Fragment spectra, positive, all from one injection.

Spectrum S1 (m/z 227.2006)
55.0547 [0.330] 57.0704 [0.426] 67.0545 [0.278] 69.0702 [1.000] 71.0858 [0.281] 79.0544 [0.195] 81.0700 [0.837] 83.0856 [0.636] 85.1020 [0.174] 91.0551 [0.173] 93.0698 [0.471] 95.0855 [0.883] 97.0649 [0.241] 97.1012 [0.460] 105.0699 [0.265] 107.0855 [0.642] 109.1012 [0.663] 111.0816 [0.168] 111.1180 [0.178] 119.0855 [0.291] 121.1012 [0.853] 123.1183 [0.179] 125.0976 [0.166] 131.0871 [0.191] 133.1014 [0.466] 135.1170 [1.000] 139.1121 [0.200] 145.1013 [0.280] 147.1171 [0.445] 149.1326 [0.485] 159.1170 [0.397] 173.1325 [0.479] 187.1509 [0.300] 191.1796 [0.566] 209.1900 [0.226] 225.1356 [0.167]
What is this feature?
Losses from the precursor: H2O to 209.1900, 2 H2O to 191.1796. Peaks explained: 121.1012 C9H13+, 109.1012 C8H13+, 107.0855 C8H11+, 95.0855 C7H11+, 81.0700 C6H9+, 69.0702 C5H9+. The ion is C14H27O2+. (p = 1.00). Elutes at 5.0 min.

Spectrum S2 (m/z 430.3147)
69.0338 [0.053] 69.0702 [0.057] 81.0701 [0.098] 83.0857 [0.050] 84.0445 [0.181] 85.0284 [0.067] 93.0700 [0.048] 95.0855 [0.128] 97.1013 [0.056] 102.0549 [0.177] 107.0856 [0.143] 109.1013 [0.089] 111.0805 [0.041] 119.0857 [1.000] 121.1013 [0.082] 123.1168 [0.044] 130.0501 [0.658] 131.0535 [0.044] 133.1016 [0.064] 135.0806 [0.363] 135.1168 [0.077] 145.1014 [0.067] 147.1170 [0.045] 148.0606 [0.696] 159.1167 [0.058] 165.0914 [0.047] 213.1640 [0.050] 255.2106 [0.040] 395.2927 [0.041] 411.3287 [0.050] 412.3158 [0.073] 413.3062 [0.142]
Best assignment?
Best ion formula, uncertain: C23H44NO6+. (p = 0.55). Elutes at 5.1 min.

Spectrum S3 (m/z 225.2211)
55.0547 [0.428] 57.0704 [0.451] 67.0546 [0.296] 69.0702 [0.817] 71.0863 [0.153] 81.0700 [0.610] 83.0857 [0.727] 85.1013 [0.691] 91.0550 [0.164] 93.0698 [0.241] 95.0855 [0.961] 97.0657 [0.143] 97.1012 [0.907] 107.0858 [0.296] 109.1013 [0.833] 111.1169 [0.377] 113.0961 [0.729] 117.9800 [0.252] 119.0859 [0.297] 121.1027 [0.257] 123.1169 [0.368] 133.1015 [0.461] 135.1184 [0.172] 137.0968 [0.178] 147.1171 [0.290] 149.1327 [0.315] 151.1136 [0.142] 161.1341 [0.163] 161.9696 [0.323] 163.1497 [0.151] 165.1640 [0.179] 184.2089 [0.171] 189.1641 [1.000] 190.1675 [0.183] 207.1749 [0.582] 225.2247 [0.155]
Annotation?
Fragments: 97.1012 C7H13+, 95.0855 C7H11+. The ion is C15H29O+. (p = 1.00). Elutes at 5.3 min.

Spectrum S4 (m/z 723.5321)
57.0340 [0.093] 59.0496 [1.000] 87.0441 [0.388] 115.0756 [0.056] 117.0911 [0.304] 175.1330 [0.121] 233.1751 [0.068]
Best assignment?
By mass alone: 117.0911 C6H13O2+, 87.0441 C4H7O2+, 59.0496 C3H7O+. No confident formula. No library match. Elutes at 6.2 min.

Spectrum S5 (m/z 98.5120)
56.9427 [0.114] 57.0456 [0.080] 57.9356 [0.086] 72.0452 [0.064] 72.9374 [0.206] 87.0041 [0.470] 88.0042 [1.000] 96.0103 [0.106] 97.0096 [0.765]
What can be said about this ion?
No confident formula. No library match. Elutes at 7.8 min.

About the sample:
Species: Mus musculus
MS platform: Q-Exactive
Preparation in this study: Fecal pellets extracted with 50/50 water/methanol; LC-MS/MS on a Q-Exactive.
This injection: dose: 4 weeks; setting: In chamber; extract: 50/50 water/methanol; material: feces; time: collection 2; genotype: LDLR knockout; treatment: intermittent hypoxia (IHH); latitude and longitude as deposited: 32.84 N, 117.26 W; medium: high-fat diet; cage: 9
Data set: Mouse Fecal Metabolites
